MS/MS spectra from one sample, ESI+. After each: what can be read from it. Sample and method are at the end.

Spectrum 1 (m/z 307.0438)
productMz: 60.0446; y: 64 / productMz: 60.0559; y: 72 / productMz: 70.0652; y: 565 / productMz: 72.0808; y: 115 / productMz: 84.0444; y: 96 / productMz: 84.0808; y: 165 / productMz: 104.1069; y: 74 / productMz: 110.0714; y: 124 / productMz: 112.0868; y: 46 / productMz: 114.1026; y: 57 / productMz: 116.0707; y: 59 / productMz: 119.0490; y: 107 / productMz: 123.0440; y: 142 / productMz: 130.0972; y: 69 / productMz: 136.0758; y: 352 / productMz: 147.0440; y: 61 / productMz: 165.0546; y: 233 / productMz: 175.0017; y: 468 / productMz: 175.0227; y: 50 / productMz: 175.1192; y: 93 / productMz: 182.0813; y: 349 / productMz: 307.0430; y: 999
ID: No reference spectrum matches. Ranked ion formulas (unconfirmed): C8H12N4O7P+, score 0.34. Losses from the precursor: C5H8O4 to 175.0017. Fragments with one fitting formula: 123.0440 C7H7O2+, 116.0707 C5H10NO2+, 112.0868 C5H10N3+, 110.0714 C5H8N3+, 104.1069 C5H14NO+, 84.0808 C5H10N+, 84.0444 C4H6NO+, 72.0808 C4H10N+, 70.0652 C4H8N+, 60.0446 C2H6NO+. Commonly read as 110.0714 (histidine immonium), 84.0808 (lysine or pipecolate immonium), 84.0444 (glutamate or glutamine fragment), though other structures fit. It comes off at 0.4 min.

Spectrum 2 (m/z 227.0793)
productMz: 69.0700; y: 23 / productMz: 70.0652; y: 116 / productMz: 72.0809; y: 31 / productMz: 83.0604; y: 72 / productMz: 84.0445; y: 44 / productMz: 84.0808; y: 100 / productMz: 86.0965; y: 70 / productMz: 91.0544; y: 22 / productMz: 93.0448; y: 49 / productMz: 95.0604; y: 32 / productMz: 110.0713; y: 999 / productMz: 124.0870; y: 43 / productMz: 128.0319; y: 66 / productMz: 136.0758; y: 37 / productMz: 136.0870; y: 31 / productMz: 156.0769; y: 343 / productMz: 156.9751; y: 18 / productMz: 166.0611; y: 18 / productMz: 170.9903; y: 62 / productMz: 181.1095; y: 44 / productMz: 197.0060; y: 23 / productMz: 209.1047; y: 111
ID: Best ion formula, uncertain: C11H12N2NaO2+. The call may need more than this one scan. It comes off at 0.4 min.

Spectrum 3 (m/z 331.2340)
productMz: 60.0447; y: 86; label: C2H6NO+ / productMz: 70.0652; y: 516; label: C4H8N+ / productMz: 72.0808; y: 233; label: C4H10N+ / productMz: 74.0601; y: 54; label: C3H8NO+ / productMz: 84.0444; y: 104; label: C4H6NO+ / productMz: 84.0808; y: 614; label: C5H10N+ / productMz: 86.0964; y: 999; label: C5H12N+ / productMz: 116.0706; y: 114; label: C5H10NO2+ / productMz: 129.1022; y: 334; label: C6H13N2O+ / productMz: 130.0497; y: 55; label: C5H8NO3+ / productMz: 130.0864; y: 309; label: C6H12NO2+ / productMz: 147.0764; y: 81; label: C5H11N2O3+ (C10H20N2O lost) / productMz: 147.1128; y: 444; label: C6H15N2O2+ (C9H16N2O2 lost) / productMz: 157.1335; y: 229; label: C8H17N2O+ (C7H14N2O3 lost) / productMz: 172.0823; y: 108 / productMz: 175.1193; y: 62; label: C6H15N4O2+ (C9H16O2 lost) / productMz: 200.0768; y: 220 / productMz: 216.0982; y: 94; label: C8H14N3O4+ (C7H17N lost) / productMz: 218.0876; y: 104 / productMz: 285.1657; y: 251 / productMz: 303.1765; y: 334 / productMz: 331.2339; y: 494; label: C15H31N4O4+ (precursor)
ID: [M+H]+ of C15H30N4O4; a weak lead is alanylisoleucyllysine, CCC(C)C(NC(=O)C(C)N)C(=O)NC(CCCCN)C(=O)O or something close to it. Likely class: Polypeptides. It comes off at 0.4 min.
Chance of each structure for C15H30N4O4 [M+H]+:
- alanylisoleucyllysine, CCC(C)C(NC(=O)C(C)N)C(=O)NC(CCCCN)C(=O)O, p=8%
- alanylleucyllysine, CC(C)CC(NC(=O)C(C)N)C(=O)NC(CCCCN)C(=O)O, p=6%
- not listed, p=86%

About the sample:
MS platform: Q Exactive
Preparation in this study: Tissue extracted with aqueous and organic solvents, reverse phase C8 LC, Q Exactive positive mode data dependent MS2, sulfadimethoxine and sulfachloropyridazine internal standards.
Run type: pooled QC
Method: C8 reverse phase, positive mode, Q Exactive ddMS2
Title: Mice GIMap Small-Intestine Positive
